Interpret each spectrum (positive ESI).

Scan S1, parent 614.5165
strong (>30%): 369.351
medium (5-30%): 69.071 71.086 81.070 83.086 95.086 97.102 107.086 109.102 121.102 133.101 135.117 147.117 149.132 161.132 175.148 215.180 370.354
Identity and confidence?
C39H68NO4+; most likely C39H64O4 as [M+NH4]+. No structure assigned. Class: Steroids and steroid derivatives. RT 545 s.

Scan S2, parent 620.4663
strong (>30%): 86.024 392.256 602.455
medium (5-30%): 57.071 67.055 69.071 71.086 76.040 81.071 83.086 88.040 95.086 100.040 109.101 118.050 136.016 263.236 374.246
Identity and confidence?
Fragments with one fitting formula: 118.050 C4H8NO3+, 95.086 C7H11+, 86.024 C3H4NO2+, 81.071 C6H9+, 76.040 C2H6NO2+. Formula candidates: C33H67NO7P+ (score 0.86, explains 96%). The first would be C33H66NO7P as [M+H]+. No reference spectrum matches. RT 546 s.

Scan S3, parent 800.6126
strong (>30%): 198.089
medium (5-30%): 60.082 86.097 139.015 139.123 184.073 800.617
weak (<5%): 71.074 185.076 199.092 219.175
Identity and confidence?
[M]+ of C45H87NO8P; a weak lead is CCCCCCCCC=CCCCCCCCC(=O)OCC(COP(=O)(OC)OCC[N+](C)(C)C)OC(=O)CCCCCCCC=CCCCCCCCC or something close to it. Class: Glycerophospholipids. RT 548 s.
Possible structures for C45H87NO8P [M]+ (probability): CCCCCCCCC=CCCCCCCCC(=O)OCC(COP(=O)(OC)OCC[N+](C)(C)C)OC(=O)CCCCCCCC=CCCCCCCCC (59%); not listed (41%)

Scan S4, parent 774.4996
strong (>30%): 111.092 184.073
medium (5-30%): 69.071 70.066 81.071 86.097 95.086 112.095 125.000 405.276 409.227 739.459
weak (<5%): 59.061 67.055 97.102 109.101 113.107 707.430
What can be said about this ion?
Fragments with one fitting formula: 111.092 C6H11N2+, 95.086 C7H11+, 86.097 C5H12N+, 81.071 C6H9+, 70.066 C4H8N+. No formula scored well. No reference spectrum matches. RT 548 s.

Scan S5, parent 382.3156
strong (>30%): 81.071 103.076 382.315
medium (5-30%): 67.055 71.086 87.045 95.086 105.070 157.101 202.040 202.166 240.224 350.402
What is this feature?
Fragments with one fitting formula: 95.086 C7H11+, 87.045 C4H7O2+, 81.071 C6H9+, 71.086 C5H11+, 67.055 C5H7+. No formula scored well. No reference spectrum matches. RT 548 s.

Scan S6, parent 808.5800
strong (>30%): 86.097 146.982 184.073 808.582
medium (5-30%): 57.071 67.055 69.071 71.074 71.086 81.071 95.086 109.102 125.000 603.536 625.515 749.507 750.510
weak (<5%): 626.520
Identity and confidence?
Neutral losses: C3H9N to 749.507. Best ion formula, uncertain: C44H84NNaO8P+. Class: Glycerophospholipids. RT 550 s.

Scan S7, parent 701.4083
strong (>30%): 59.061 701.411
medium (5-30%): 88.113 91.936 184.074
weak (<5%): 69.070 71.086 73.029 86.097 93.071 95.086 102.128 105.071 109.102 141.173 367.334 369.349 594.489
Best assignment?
Best ion formula, uncertain: C42H63KO4P+. Another ion of the same compound would help confirm this. RT 552 s.

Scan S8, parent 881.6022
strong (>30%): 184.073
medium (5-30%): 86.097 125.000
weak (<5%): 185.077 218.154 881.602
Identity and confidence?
A weak lead: PC 40:7;O2, C48H82NO10P, [M+NH4]+. RT 552 s.

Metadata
Source: Homo sapiens
Material: plasma
Extract: chloroform/methanol (2:1)
Data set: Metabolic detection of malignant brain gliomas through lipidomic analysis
